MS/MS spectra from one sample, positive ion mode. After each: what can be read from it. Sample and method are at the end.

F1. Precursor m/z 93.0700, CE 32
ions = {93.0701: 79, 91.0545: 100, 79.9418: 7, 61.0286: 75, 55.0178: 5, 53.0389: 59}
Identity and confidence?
Ion formula probably C7H9+. The spectrum may be mixed. Retention time: 11.9 min.

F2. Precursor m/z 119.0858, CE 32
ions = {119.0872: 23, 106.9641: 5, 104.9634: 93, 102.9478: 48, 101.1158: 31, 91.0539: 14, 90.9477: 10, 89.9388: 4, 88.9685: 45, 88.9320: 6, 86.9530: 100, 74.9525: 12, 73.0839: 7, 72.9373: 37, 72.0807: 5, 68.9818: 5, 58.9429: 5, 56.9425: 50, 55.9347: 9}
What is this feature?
Ion formula probably C9H11+. Possibly formed in the source. Much of the strong signal is not assigned to this ion. The spectrum may be mixed. Retention time: 11.9 min.

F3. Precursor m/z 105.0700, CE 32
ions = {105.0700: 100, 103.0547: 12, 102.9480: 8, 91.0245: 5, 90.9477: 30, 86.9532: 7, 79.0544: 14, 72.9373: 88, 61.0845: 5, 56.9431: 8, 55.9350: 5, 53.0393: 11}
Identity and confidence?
Ion formula C8H9+; adduct and structure open. The spectrum may be mixed. Retention time: 11.9 min.

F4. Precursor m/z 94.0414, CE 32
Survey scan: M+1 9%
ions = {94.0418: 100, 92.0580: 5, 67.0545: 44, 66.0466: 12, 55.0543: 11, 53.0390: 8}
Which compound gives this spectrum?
Neutral losses: CO to 66.0466. Fragments with one fitting formula: 53.0390 C4H5+. No formula scored well. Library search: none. Retention time: 11.9 min.

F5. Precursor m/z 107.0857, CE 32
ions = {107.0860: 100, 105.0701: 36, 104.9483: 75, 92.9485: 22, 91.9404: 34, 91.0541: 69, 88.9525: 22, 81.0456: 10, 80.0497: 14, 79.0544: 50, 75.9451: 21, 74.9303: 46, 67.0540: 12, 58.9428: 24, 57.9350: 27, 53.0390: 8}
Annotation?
Ion formula C8H11+; adduct and structure open. The spectrum may be mixed. Retention time: 11.9 min.

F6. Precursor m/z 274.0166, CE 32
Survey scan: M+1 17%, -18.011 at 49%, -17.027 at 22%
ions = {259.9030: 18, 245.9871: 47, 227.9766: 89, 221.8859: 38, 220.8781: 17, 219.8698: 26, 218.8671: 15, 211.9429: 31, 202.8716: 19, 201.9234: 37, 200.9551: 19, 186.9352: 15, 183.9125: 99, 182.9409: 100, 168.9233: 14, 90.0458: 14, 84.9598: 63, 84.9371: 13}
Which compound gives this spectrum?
Likely inorganic or metal-containing ion. Estimated probability 0.80. Retention time: 12.0 min.

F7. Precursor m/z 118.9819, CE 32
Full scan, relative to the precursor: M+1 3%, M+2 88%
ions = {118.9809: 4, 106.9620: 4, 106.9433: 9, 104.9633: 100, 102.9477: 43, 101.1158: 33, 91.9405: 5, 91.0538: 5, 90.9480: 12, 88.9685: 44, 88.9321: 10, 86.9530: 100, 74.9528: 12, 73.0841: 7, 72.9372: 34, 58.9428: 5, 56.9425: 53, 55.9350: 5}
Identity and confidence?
Likely inorganic or metal-containing ion. Estimated probability 0.80. Retention time: 12.0 min.

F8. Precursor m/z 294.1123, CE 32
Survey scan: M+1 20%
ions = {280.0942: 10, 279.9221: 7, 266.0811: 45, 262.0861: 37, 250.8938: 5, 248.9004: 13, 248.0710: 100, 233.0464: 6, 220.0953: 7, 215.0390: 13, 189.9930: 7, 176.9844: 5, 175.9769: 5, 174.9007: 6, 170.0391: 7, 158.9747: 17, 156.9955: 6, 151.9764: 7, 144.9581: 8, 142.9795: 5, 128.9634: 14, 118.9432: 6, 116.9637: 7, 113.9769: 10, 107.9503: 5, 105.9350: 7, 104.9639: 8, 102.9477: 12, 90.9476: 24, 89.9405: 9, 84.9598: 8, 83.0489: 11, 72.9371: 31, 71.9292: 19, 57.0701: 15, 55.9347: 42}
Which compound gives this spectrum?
Likely iron adduct ion: FeC11H26O5+. Estimated probability 0.83. Retention time: 12.0 min.

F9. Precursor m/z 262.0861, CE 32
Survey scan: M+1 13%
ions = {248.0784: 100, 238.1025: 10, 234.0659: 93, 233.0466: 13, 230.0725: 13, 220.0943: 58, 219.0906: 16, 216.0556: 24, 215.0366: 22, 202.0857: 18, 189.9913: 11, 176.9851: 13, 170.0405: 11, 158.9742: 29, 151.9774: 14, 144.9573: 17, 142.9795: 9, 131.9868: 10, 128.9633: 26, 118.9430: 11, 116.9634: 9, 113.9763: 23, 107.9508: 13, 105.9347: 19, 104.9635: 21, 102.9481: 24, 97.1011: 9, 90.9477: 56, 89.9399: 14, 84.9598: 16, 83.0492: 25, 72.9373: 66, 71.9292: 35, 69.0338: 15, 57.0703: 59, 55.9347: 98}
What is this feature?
Likely iron adduct ion: FeC10H22O4+. Estimated probability 0.88. Retention time: 12.0 min.

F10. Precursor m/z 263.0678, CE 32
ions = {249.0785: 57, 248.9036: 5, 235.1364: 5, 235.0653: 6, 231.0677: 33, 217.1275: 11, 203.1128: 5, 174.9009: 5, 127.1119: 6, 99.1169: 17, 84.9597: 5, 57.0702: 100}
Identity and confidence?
Fragments with one fitting formula: 127.1119 C8H15O+, 99.1169 C7H15+, 57.0702 C4H9+. No formula scored well. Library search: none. The spectrum may be mixed. Retention time: 12.0 min.

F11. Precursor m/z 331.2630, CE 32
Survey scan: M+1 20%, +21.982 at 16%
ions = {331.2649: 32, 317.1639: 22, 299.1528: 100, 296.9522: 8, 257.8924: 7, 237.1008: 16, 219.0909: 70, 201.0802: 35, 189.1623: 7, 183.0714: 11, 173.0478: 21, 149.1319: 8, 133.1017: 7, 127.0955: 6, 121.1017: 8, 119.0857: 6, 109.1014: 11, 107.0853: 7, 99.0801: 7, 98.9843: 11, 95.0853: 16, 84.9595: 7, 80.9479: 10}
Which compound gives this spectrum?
Fragments with one fitting formula: 133.1017 C10H13+, 121.1017 C9H13+, 119.0857 C9H11+, 109.1014 C8H13+, 107.0853 C8H11+, 95.0853 C7H11+. No formula scored well. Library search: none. Retention time: 12.0 min.

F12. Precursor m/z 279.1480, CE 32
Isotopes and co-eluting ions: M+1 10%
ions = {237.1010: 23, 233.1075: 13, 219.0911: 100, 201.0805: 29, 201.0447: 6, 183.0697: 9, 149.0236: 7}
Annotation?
Neutral losses: C3H6 to 237.1010. Tentative formulas, best first: C10H23N4O3S+, score 0.09. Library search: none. Retention time: 12.0 min.

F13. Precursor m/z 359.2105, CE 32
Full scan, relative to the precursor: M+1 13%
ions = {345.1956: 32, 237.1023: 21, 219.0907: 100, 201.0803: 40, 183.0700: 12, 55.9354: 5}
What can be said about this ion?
Tentative formulas, best first: C16H31N4O3S+, score 0.10. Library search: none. Retention time: 12.0 min.

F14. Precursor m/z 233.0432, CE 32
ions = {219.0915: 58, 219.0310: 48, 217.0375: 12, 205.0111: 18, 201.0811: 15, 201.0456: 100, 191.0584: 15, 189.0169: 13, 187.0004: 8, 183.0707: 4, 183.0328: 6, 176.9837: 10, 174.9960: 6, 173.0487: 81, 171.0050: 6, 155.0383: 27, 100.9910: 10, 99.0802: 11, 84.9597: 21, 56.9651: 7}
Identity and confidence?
No formula scored well. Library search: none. The spectrum may be mixed. Retention time: 12.0 min.

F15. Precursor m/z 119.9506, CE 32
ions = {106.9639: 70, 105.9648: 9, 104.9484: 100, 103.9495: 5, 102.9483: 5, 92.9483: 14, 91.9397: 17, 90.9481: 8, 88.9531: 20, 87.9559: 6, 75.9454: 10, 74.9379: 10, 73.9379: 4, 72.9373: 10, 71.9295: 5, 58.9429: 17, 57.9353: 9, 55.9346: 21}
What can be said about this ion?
Likely inorganic or metal-containing ion. Estimated probability 0.80. The spectrum may be mixed. Retention time: 12.1 min.

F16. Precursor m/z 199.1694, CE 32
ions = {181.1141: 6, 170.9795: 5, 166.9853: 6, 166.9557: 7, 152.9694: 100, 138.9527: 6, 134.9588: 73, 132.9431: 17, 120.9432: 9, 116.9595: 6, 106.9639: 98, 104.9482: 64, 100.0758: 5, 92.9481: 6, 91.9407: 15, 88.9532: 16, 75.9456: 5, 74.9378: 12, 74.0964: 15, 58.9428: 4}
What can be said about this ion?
Ion formula probably C12H23O2+. This spectrum alone may not be enough to confirm it. Much of the strong signal is not assigned to this ion. The spectrum may be mixed. Retention time: 12.1 min.

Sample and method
Organism or sample type: Homo sapiens
Mass spectrometer: Thermo Q Exactive HF-X Orbitrap
Preparation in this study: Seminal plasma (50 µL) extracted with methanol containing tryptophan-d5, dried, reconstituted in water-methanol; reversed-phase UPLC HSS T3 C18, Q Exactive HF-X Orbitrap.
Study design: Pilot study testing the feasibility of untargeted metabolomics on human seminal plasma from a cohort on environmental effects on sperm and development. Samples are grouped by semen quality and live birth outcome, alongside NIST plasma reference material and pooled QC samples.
Material: NIST SRM 1950 blood plasma
Run type: standard
Sample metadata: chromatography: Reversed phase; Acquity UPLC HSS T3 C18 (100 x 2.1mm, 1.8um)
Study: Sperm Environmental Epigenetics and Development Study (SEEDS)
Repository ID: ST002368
